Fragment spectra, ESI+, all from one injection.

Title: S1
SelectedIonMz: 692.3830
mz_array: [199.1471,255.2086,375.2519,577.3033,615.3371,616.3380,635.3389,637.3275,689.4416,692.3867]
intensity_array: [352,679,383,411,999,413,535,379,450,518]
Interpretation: Tentative composition C33H58NO14+. A better scan would help confirm this. RT = 6.0 min.
Peak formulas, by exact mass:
692.3867 = C33H58NO14+ precursor
637.3275 = C29H51NO14+•
615.3371 = C31H51O12+
375.2519 = C23H35O4+
199.1471 = C15H19+

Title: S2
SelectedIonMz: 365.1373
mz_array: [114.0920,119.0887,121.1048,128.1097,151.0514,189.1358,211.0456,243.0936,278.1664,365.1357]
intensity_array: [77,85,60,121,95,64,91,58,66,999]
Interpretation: Tentative composition C20H22NaO5+. A better scan would help confirm this. RT = 6.0 min

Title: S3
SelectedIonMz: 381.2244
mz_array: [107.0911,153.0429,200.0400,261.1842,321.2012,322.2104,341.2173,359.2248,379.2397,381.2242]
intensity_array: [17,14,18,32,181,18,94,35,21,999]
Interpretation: Tentative composition C19H34NaO6+. A better scan would help confirm this. RT = 6.1 min.
Peak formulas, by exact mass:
381.2242 = C19H34NaO6+ precursor
321.2012 = C17H30NaO4+
261.1842 = C17H25O2+

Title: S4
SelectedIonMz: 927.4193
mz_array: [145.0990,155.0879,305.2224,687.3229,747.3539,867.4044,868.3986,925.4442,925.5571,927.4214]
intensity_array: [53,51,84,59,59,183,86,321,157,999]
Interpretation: Tentative composition C43H68NaO20+. A better scan would help confirm this. RT = 6.1 min

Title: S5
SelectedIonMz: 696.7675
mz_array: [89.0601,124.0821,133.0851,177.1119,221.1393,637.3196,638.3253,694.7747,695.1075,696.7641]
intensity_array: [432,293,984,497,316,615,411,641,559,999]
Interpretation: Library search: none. No confident formula. Small ions: 89.0601 C4H9O2+. RT = 6.1 min

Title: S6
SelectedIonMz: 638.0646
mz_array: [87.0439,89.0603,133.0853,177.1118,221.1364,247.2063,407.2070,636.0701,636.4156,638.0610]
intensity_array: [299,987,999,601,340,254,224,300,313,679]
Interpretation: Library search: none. No confident formula. Small ions: 89.0603 C4H9O2+, 87.0439 C4H7O2+. RT = 6.1 min

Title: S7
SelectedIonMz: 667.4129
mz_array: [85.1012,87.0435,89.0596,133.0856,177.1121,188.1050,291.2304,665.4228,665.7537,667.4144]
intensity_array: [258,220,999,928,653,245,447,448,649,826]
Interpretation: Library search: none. No confident formula. Small ions: 89.0596 C4H9O2+, 87.0435 C4H7O2+, 85.1012 C6H13+. RT = 6.1 min

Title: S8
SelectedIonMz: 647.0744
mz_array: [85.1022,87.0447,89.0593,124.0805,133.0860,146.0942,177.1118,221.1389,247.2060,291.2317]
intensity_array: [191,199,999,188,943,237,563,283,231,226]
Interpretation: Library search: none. No confident formula. Small ions: 89.0593 C4H9O2+, 87.0447 C4H7O2+. RT = 6.1 min

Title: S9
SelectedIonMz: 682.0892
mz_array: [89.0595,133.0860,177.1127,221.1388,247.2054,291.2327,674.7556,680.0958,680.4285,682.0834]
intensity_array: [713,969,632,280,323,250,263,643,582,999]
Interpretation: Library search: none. No confident formula. Small ions: 89.0595 C4H9O2+. RT = 6.1 min

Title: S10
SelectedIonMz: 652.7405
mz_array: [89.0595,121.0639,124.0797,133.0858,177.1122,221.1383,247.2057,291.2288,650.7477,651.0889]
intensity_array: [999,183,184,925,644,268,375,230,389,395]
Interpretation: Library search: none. No confident formula. Small ions: 89.0595 C4H9O2+. RT = 6.1 min

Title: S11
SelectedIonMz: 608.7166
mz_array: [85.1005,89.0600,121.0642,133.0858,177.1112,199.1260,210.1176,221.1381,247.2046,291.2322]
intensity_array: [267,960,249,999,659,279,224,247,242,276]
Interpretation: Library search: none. No confident formula. Small ions: 89.0600 C4H9O2+, 85.1005 C6H13+. RT = 6.1 min

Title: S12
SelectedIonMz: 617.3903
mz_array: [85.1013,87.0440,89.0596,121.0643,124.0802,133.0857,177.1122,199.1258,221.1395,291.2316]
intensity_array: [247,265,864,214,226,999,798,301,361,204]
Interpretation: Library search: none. No confident formula. Small ions: 89.0596 C4H9O2+, 87.0440 C4H7O2+, 85.1013 C6H13+. RT = 6.1 min

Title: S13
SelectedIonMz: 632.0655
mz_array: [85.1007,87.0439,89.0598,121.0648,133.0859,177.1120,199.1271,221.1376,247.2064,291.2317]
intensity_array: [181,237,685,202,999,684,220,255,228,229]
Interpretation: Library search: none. No confident formula. Small ions: 121.0648 C8H9O+, 89.0598 C4H9O2+, 87.0439 C4H7O2+, 85.1007 C6H13+. RT = 6.1 min

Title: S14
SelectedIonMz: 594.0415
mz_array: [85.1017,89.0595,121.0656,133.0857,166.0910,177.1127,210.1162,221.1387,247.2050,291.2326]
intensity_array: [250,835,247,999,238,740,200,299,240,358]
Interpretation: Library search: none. No confident formula. Small ions: 89.0595 C4H9O2+, 85.1017 C6H13+. RT = 6.1 min

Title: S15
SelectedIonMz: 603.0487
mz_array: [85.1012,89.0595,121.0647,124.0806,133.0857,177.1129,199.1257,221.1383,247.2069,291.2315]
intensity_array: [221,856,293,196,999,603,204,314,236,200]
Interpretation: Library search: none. No confident formula. Small ions: 89.0595 C4H9O2+, 85.1012 C6H13+. RT = 6.1 min

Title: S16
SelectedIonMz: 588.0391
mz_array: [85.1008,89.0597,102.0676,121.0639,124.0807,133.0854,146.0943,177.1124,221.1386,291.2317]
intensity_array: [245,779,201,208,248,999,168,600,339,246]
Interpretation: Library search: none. No confident formula. Small ions: 89.0597 C4H9O2+, 85.1008 C6H13+. RT = 6.2 min

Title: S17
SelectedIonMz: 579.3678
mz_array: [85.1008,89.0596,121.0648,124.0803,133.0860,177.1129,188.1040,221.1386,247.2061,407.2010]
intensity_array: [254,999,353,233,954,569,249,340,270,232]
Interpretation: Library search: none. No confident formula. Small ions: 121.0648 C8H9O+, 89.0596 C4H9O2+, 85.1008 C6H13+. RT = 6.2 min

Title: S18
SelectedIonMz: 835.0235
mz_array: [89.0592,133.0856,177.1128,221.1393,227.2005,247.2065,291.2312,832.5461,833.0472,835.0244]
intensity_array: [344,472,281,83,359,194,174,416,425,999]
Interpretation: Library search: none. No confident formula. Small ions: 89.0592 C4H9O2+. RT = 6.2 min

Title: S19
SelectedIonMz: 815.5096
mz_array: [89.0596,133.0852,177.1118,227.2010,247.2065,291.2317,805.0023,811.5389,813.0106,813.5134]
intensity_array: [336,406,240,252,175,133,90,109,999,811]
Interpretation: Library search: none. No confident formula. Small ions: 89.0596 C4H9O2+. RT = 6.2 min

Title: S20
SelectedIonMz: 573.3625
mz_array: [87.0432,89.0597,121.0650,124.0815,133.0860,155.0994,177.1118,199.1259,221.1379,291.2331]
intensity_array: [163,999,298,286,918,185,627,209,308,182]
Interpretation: Ion C30H53O10+, likely [M+H]+ of C30H52O10; structure open. RT = 6.2 min.
Peak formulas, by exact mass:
291.2331 = C19H31O2+
221.1379 = C10H21O5+
121.0650 = C8H9O+
89.0597 = C4H9O2+
87.0432 = C4H7O2+

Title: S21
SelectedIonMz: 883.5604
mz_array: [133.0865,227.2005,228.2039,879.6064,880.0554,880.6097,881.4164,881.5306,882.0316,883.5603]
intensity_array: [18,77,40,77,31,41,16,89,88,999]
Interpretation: Tentative composition C42H84NaO17+. RT = 6.2 min

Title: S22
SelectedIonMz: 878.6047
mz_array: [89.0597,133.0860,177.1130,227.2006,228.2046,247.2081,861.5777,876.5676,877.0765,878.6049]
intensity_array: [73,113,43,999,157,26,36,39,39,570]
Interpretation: [M+NH4]+ of C42H84O17; probably CCCCCCCCCCCC(=O)OCCOCCOCCOCCOCCOCCOCCOCCOCCOCCOCCOCCOCCOCCOCCO or a near isomer. Class: Fatty Acyls. RT = 6.2 min.
Structure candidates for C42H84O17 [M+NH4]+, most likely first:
CCCCCCCCCCCC(=O)OCCOCCOCCOCCOCCOCCOCCOCCOCCOCCOCCOCCOCCOCCOCCO (76%)
other (24%)
Peak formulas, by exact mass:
878.6049 = C42H88NO17+ precursor
227.2006 = C14H27O2+
89.0597 = C4H9O2+

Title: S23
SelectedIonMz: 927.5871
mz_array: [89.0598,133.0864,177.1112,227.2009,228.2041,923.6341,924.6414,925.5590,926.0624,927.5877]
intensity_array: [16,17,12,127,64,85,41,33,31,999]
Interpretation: Tentative composition C44H88NaO18+. A better scan would help confirm this. RT = 6.2 min

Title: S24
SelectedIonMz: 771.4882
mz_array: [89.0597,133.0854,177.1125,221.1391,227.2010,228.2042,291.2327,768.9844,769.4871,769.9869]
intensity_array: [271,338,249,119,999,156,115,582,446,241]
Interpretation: Tentative composition C39H72NaO13+. A better scan would help confirm this. RT = 6.2 min.
Structure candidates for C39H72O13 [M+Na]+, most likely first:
CCCCCCCCCc1ccc(OCCOCCOCCOCCOCCOCCOCCOCCOCCOCCOCCOCCO)cc1 (30%)
CCCCCCC(C)(C)c1ccc(OCCOCCOCCOCCOCCOCCOCCOCCOCCOCCOCCOCCO)cc1 (5%)
other (65%)
Peak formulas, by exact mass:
291.2327 = C19H31O2+
227.2010 = C14H27O2+
221.1391 = C10H21O5+
89.0597 = C4H9O2+

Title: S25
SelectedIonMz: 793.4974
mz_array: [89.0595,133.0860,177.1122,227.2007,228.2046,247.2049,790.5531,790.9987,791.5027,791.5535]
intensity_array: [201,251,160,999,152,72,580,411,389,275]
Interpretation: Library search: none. No confident formula. Small ions: 89.0595 C4H9O2+. RT = 6.2 min

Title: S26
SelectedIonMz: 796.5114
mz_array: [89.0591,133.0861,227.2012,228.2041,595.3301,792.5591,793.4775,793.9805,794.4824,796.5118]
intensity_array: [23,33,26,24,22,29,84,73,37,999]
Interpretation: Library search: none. No confident formula. Small ions: 89.0591 C4H9O2+. RT = 6.2 min

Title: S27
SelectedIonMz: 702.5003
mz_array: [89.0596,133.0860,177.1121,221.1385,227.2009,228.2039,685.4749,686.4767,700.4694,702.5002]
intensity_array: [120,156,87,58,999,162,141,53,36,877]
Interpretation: [M+NH4]+ of C34H68O13; probably CCCCCCCCCCCC(=O)OCCOCCOCCOCCOCCOCCOCCOCCOCCOCCOCCO or a near isomer. Class: Fatty Acyls. RT = 6.2 min.
Structure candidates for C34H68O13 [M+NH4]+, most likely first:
CCCCCCCCCCCC(=O)OCCOCCOCCOCCOCCOCCOCCOCCOCCOCCOCCO (74%)
other (26%)
Peak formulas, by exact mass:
702.5002 = C34H72NO13+ precursor
685.4749 = C34H69O13+
227.2009 = C14H27O2+
221.1385 = C10H21O5+
89.0596 = C4H9O2+

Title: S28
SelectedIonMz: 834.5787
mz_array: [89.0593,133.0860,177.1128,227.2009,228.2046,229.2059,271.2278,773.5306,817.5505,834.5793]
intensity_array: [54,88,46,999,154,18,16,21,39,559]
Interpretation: [M+NH4]+ of C40H80O16; probably CCCCCCCCCCCC(=O)OCCOCCOCCOCCOCCOCCOCCOCCOCCOCCOCCOCCOCCOCCO or a near isomer. Class: Fatty Acyls. RT = 6.2 min.
Structure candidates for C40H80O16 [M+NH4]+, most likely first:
CCCCCCCCCCCC(=O)OCCOCCOCCOCCOCCOCCOCCOCCOCCOCCOCCOCCOCCOCCO (76%)
other (24%)
Peak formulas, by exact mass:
834.5793 = C40H84NO16+ precursor
227.2009 = C14H27O2+
89.0593 = C4H9O2+

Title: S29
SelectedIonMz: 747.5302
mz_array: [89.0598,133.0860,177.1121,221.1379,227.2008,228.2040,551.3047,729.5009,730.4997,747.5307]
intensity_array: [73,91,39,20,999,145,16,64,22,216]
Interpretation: [M+NH4]+ of C36H72O14; a weak lead is CCCCCCCCCCCC(=O)OCCOCCOCCOCCOCCOCCOCCOCCOCCOCCOCCOCCO or something close to it. Class: Fatty Acyls. What was isolated is the M+1 isotope of that ion. RT = 6.2 min

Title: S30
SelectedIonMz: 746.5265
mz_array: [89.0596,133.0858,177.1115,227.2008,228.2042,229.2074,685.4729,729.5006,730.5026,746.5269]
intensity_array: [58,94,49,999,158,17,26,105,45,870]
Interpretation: [M+NH4]+ of C36H72O14; probably CCCCCCCCCCCC(=O)OCCOCCOCCOCCOCCOCCOCCOCCOCCOCCOCCOCCO or a near isomer. Class: Fatty Acyls. RT = 6.2 min.
Structure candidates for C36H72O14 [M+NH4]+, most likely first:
CCCCCCCCCCCC(=O)OCCOCCOCCOCCOCCOCCOCCOCCOCCOCCOCCOCCO (72%)
other (28%)
Peak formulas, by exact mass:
746.5269 = C36H76NO14+ precursor
729.5006 = C36H73O14+
227.2008 = C14H27O2+
89.0596 = C4H9O2+

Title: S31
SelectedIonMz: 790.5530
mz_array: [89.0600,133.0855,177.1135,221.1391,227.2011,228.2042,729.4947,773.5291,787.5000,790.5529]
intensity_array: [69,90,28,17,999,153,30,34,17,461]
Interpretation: [M+NH4]+ of C38H76O15; probably CCCCCCCCCCCC(=O)OCCOCCOCCOCCOCCOCCOCCOCCOCCOCCOCCOCCOCCO or a near isomer. Class: Fatty Acyls. RT = 6.2 min.
Structure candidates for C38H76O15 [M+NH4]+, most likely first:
CCCCCCCCCCCC(=O)OCCOCCOCCOCCOCCOCCOCCOCCOCCOCCOCCOCCOCCO (74%)
other (26%)
Peak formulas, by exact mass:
790.5529 = C38H80NO15+ precursor
227.2011 = C14H27O2+
89.0600 = C4H9O2+

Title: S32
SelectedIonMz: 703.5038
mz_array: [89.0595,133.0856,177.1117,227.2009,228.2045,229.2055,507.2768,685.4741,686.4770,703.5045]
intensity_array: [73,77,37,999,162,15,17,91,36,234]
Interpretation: Tentative composition C34H72NO13+. What was isolated is the M+1 isotope of that ion. RT = 6.2 min

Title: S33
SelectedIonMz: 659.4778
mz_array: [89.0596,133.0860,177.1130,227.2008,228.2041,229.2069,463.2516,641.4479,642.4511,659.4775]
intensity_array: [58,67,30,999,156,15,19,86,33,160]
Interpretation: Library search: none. No confident formula. Small ions: 89.0596 C4H9O2+. RT = 6.2 min

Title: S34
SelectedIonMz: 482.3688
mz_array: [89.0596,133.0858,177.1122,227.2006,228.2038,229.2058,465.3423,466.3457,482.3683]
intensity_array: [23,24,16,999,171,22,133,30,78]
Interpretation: [M+NH4]+ of C24H48O8; probably CCCCCCCCCCCC(=O)OCCOCCOCCOCCOCCOCCO or a near isomer. RT = 6.3 min.
Structure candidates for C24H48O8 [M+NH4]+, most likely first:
CCCCCCCCCCCC(=O)OCCOCCOCCOCCOCCOCCO (77%)
other (23%)
Peak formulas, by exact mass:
482.3683 = C24H52NO8+ precursor
465.3423 = C24H49O8+
227.2006 = C14H27O2+

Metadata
Source: Homo sapiens
MS platform: maXis impact HD
Study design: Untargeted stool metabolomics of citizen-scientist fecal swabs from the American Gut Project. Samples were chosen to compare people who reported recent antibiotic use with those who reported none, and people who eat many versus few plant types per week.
Extract: 90% ethanol-water
Material: stool (fecal swab)
Method: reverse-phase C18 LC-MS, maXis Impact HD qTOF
Data set: American Gut Phase 1 - Metabolomics
